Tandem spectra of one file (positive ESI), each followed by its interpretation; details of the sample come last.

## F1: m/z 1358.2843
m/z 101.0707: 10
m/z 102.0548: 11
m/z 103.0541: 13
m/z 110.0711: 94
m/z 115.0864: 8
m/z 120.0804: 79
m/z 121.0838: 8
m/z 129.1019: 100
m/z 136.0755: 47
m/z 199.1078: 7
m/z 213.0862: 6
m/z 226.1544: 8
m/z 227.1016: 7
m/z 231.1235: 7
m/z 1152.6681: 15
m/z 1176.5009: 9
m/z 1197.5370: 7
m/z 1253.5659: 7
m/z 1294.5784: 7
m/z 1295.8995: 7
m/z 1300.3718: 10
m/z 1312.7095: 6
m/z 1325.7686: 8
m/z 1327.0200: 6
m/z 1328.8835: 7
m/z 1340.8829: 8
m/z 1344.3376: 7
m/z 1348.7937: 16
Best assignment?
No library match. No confident formula. By mass alone: 136.0755 C8H10NO+, 129.1019 C6H13N2O+, 120.0804 C8H10N+, 115.0864 C5H11N2O+, 110.0711 C5H8N3+, 103.0541 C8H7+, 102.0548 C4H8NO2+, 101.0707 C4H9N2O+. Eluted at 2.7 min.

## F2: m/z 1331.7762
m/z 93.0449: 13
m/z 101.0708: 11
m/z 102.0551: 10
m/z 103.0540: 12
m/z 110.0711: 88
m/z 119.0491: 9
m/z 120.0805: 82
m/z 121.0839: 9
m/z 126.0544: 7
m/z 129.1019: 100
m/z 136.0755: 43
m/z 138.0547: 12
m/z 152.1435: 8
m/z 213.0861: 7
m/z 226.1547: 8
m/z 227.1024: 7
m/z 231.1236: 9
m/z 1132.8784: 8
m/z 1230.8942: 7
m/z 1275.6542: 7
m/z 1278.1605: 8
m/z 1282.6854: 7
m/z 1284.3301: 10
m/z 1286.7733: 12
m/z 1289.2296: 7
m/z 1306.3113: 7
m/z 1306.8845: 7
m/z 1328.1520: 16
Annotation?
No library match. No confident formula. By mass alone: 138.0547 C7H8NO2+, 136.0755 C8H10NO+, 129.1019 C6H13N2O+, 120.0805 C8H10N+, 110.0711 C5H8N3+, 103.0540 C8H7+, 101.0708 C4H9N2O+, 93.0449 C5H5N2+. Eluted at 2.8 min.

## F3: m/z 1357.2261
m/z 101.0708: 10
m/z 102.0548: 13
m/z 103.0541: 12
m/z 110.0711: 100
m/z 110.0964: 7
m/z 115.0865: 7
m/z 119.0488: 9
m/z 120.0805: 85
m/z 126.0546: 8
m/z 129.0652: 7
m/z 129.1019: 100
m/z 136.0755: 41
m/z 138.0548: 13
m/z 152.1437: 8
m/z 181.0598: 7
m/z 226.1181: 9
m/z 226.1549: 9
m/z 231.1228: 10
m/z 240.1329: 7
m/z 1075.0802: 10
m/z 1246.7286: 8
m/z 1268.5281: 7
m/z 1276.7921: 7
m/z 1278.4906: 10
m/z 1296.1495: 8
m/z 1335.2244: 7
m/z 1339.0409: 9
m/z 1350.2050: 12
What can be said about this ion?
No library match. No confident formula. By mass alone: 138.0548 C7H8NO2+, 136.0755 C8H10NO+, 129.1019 C6H13N2O+, 120.0805 C8H10N+, 110.0711 C5H8N3+, 103.0541 C8H7+, 102.0548 C4H8NO2+, 101.0708 C4H9N2O+. Eluted at 2.8 min.

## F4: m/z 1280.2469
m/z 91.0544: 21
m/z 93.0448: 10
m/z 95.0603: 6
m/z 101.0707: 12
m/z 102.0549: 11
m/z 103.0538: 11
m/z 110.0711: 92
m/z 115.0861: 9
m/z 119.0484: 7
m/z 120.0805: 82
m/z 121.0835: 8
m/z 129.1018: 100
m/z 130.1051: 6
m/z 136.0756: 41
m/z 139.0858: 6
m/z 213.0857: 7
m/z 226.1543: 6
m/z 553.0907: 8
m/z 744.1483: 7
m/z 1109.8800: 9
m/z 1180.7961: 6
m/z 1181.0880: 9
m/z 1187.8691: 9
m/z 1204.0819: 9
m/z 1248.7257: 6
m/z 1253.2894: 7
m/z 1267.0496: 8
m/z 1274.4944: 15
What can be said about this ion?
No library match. No confident formula. By mass alone: 136.0756 C8H10NO+, 129.1018 C6H13N2O+, 120.0805 C8H10N+, 110.0711 C5H8N3+, 103.0538 C8H7+, 102.0549 C4H8NO2+, 101.0707 C4H9N2O+, 91.0544 C7H7+. Eluted at 2.8 min.

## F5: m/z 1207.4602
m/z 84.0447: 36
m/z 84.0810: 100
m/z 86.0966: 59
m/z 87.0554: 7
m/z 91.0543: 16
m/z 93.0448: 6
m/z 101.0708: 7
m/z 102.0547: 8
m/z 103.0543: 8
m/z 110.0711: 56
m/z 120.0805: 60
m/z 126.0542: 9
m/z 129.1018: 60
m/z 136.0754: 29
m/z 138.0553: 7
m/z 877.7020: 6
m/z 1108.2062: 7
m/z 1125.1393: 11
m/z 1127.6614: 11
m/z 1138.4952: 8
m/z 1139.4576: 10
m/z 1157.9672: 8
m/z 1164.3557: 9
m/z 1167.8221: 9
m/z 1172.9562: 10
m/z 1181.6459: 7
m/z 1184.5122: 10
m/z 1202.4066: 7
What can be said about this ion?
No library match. No confident formula. By mass alone: 136.0754 C8H10NO+, 129.1018 C6H13N2O+, 120.0805 C8H10N+, 110.0711 C5H8N3+, 91.0543 C7H7+, 86.0966 C5H12N+, 84.0810 C5H10N+, 84.0447 C4H6NO+. Eluted at 2.8 min.

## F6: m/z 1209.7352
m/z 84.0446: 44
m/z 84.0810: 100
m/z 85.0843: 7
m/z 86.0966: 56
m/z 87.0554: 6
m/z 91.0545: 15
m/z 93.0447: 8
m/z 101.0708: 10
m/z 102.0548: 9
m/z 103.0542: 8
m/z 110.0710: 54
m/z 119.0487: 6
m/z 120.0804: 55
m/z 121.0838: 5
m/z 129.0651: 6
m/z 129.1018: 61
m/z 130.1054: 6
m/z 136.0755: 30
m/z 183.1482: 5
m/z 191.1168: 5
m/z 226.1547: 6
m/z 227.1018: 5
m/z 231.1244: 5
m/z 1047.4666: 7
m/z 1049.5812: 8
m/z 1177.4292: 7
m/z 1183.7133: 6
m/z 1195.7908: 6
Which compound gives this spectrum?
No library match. No confident formula. By mass alone: 136.0755 C8H10NO+, 129.1018 C6H13N2O+, 120.0804 C8H10N+, 110.0710 C5H8N3+, 91.0545 C7H7+, 86.0966 C5H12N+, 84.0810 C5H10N+, 84.0446 C4H6NO+. Eluted at 2.7 min.

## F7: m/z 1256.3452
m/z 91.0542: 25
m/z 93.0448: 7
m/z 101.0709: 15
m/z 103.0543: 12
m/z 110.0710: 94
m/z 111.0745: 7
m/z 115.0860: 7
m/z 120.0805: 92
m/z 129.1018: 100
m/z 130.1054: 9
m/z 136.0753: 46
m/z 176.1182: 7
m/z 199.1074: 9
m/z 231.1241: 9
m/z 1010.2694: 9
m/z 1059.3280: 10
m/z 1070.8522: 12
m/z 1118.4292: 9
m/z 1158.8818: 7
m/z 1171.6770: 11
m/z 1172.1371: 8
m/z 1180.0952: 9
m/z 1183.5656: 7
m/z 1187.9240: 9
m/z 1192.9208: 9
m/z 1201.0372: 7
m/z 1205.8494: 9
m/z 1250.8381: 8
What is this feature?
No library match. No confident formula. By mass alone: 136.0753 C8H10NO+, 129.1018 C6H13N2O+, 120.0805 C8H10N+, 110.0710 C5H8N3+, 103.0543 C8H7+, 101.0709 C4H9N2O+, 93.0448 C5H5N2+, 91.0542 C7H7+. Eluted at 2.8 min.

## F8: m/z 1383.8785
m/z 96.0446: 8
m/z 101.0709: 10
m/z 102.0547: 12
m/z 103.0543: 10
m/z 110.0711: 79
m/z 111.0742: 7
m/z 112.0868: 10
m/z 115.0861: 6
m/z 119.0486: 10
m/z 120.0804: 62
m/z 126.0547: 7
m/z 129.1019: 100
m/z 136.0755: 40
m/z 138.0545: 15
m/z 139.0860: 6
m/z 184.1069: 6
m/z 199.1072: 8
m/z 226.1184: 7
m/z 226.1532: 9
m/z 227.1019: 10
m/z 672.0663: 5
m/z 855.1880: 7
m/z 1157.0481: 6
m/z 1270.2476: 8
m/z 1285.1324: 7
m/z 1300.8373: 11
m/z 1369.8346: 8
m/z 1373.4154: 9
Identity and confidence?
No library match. No confident formula. By mass alone: 138.0545 C7H8NO2+, 136.0755 C8H10NO+, 129.1019 C6H13N2O+, 120.0804 C8H10N+, 112.0868 C5H10N3+, 110.0711 C5H8N3+, 103.0543 C8H7+, 102.0547 C4H8NO2+. Eluted at 2.8 min.

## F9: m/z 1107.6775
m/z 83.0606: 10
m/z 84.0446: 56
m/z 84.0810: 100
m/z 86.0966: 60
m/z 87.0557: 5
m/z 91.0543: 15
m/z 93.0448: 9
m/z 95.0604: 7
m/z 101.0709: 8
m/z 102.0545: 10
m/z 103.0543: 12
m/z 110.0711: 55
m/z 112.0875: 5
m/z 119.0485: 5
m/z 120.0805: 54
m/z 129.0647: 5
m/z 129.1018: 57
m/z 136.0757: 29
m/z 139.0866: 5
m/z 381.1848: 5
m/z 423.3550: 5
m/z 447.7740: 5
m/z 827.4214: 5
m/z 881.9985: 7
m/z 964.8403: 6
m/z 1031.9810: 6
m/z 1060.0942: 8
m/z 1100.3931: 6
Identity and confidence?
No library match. No confident formula. By mass alone: 136.0757 C8H10NO+, 129.1018 C6H13N2O+, 120.0805 C8H10N+, 110.0711 C5H8N3+, 91.0543 C7H7+, 86.0966 C5H12N+, 84.0810 C5H10N+, 84.0446 C4H6NO+. Eluted at 2.8 min.

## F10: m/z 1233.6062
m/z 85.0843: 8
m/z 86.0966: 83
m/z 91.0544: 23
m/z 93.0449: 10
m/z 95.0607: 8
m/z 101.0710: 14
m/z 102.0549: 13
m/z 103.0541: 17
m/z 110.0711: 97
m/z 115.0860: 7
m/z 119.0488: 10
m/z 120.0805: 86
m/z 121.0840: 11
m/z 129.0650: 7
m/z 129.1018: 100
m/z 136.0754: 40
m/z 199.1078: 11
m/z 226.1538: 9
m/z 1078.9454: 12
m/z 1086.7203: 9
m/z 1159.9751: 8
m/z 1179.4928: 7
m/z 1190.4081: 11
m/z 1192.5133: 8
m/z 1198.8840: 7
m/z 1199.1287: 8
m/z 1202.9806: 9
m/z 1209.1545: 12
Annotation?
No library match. No confident formula. By mass alone: 136.0754 C8H10NO+, 129.1018 C6H13N2O+, 120.0805 C8H10N+, 110.0711 C5H8N3+, 103.0541 C8H7+, 101.0710 C4H9N2O+, 91.0544 C7H7+, 86.0966 C5H12N+. Eluted at 2.7 min.

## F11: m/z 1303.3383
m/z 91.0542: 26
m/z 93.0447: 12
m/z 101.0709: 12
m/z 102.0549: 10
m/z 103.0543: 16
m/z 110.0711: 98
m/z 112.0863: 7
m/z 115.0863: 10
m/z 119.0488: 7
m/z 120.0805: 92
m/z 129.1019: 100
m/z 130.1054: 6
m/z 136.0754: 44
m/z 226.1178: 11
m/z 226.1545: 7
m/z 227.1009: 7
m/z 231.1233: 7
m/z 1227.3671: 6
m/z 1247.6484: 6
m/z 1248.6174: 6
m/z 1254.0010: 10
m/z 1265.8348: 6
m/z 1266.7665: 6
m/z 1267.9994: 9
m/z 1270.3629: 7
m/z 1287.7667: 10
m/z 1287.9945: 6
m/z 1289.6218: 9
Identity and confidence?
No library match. No confident formula. By mass alone: 136.0754 C8H10NO+, 129.1019 C6H13N2O+, 120.0805 C8H10N+, 110.0711 C5H8N3+, 103.0543 C8H7+, 101.0709 C4H9N2O+, 93.0447 C5H5N2+, 91.0542 C7H7+. Eluted at 2.7 min.

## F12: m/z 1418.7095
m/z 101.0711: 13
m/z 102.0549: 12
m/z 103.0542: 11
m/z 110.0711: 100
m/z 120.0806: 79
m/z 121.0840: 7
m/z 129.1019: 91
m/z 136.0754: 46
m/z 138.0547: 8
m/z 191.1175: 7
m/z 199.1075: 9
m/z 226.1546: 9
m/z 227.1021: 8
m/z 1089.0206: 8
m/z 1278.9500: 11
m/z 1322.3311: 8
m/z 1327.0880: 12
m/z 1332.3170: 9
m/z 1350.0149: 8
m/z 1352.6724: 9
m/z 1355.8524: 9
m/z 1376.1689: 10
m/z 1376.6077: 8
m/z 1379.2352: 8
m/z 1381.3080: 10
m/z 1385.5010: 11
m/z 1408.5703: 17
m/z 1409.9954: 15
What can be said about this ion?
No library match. No confident formula. By mass alone: 138.0547 C7H8NO2+, 136.0754 C8H10NO+, 129.1019 C6H13N2O+, 120.0806 C8H10N+, 110.0711 C5H8N3+, 103.0542 C8H7+, 102.0549 C4H8NO2+, 101.0711 C4H9N2O+. Eluted at 2.7 min.

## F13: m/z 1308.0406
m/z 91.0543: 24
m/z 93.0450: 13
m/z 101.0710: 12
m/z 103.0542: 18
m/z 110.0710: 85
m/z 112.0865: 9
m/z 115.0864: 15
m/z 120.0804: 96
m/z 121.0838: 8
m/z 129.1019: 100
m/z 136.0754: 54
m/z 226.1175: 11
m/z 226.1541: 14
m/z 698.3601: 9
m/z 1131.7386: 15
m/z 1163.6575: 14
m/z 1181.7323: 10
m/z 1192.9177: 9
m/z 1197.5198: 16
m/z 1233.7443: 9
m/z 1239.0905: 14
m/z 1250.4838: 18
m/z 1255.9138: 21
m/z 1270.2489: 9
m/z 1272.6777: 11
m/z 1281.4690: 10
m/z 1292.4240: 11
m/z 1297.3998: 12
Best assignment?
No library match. No confident formula. By mass alone: 136.0754 C8H10NO+, 129.1019 C6H13N2O+, 120.0804 C8H10N+, 115.0864 C5H11N2O+, 110.0710 C5H8N3+, 103.0542 C8H7+, 93.0450 C5H5N2+, 91.0543 C7H7+. Eluted at 2.7 min.

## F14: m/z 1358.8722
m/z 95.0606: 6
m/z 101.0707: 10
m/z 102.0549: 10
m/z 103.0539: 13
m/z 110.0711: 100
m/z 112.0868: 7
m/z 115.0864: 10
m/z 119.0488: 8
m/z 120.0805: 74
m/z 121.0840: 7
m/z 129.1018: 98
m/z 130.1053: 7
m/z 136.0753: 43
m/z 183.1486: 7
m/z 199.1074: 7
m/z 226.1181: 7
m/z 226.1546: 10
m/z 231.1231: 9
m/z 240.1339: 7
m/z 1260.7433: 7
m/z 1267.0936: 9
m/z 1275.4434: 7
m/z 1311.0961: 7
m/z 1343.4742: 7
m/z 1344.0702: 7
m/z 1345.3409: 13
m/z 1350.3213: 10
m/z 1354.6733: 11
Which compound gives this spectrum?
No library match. No confident formula. By mass alone: 136.0753 C8H10NO+, 129.1018 C6H13N2O+, 120.0805 C8H10N+, 115.0864 C5H11N2O+, 110.0711 C5H8N3+, 103.0539 C8H7+, 102.0549 C4H8NO2+, 101.0707 C4H9N2O+. Eluted at 2.7 min.

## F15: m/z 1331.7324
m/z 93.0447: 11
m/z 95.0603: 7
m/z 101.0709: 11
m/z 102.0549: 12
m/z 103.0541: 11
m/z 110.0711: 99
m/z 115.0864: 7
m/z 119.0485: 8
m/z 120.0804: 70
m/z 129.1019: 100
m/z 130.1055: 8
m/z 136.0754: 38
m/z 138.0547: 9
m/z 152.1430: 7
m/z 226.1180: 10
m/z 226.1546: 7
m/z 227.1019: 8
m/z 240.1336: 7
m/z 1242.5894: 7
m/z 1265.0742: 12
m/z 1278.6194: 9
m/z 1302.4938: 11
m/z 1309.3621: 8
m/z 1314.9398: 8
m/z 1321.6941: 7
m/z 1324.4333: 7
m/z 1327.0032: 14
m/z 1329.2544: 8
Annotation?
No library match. No confident formula. By mass alone: 136.0754 C8H10NO+, 129.1019 C6H13N2O+, 120.0804 C8H10N+, 110.0711 C5H8N3+, 103.0541 C8H7+, 102.0549 C4H8NO2+, 101.0709 C4H9N2O+, 93.0447 C5H5N2+. Eluted at 2.8 min.

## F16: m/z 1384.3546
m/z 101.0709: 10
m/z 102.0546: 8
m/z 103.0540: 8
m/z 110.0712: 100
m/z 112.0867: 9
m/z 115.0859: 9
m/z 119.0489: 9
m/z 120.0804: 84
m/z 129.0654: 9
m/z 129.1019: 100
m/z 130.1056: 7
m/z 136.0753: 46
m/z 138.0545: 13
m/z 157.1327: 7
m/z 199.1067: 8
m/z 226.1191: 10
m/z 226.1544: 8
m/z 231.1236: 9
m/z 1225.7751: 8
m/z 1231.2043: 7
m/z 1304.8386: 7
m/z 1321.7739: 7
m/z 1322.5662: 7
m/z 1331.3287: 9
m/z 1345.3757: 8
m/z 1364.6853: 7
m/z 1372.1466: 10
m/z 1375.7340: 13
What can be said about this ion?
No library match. No confident formula. By mass alone: 138.0545 C7H8NO2+, 136.0753 C8H10NO+, 129.1019 C6H13N2O+, 129.0654 C5H9N2O2+, 120.0804 C8H10N+, 112.0867 C5H10N3+, 110.0712 C5H8N3+, 101.0709 C4H9N2O+. Eluted at 2.7 min.

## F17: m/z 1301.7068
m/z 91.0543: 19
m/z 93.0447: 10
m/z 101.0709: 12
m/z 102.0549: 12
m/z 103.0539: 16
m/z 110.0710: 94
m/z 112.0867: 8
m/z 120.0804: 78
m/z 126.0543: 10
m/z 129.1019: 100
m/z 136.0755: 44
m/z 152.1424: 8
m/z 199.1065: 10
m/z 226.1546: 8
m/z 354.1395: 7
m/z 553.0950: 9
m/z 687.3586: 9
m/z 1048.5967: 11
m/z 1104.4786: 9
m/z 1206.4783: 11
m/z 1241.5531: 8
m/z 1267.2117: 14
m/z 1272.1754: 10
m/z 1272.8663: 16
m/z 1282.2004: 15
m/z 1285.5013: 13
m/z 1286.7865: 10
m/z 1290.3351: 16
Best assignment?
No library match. No confident formula. By mass alone: 136.0755 C8H10NO+, 129.1019 C6H13N2O+, 120.0804 C8H10N+, 110.0710 C5H8N3+, 103.0539 C8H7+, 102.0549 C4H8NO2+, 101.0709 C4H9N2O+, 91.0543 C7H7+. Eluted at 2.7 min.

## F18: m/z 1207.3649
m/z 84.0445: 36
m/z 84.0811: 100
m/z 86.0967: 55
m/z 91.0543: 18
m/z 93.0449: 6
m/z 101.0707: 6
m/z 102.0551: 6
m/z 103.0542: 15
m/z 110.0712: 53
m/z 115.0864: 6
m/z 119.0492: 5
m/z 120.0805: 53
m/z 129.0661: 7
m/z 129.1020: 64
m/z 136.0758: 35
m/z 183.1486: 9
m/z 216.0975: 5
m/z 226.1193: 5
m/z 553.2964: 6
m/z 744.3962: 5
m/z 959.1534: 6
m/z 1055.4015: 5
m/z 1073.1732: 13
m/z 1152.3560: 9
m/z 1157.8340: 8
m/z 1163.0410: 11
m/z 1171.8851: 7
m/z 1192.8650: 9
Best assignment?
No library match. No confident formula. By mass alone: 136.0758 C8H10NO+, 129.1020 C6H13N2O+, 120.0805 C8H10N+, 110.0712 C5H8N3+, 91.0543 C7H7+, 86.0967 C5H12N+, 84.0811 C5H10N+, 84.0445 C4H6NO+. Eluted at 2.7 min.

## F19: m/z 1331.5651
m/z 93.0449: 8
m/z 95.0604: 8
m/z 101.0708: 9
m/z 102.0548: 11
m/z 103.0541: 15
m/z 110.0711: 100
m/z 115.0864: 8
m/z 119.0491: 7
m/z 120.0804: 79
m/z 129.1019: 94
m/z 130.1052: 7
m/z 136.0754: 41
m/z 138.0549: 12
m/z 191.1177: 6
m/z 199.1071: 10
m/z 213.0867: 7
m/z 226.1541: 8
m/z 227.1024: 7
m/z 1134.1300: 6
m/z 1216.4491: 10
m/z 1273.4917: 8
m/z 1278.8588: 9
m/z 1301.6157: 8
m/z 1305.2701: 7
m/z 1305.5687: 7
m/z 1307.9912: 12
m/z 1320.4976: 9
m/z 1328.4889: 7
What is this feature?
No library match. No confident formula. By mass alone: 138.0549 C7H8NO2+, 136.0754 C8H10NO+, 129.1019 C6H13N2O+, 120.0804 C8H10N+, 110.0711 C5H8N3+, 103.0541 C8H7+, 102.0548 C4H8NO2+, 101.0708 C4H9N2O+. Eluted at 2.8 min.

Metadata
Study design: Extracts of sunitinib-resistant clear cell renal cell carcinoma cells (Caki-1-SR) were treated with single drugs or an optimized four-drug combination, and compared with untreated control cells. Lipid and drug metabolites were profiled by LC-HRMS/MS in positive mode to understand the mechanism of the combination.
Method: positive mode LC-MS, Q Exactive
Run type: medium control
Material: cancer cell extract
Study: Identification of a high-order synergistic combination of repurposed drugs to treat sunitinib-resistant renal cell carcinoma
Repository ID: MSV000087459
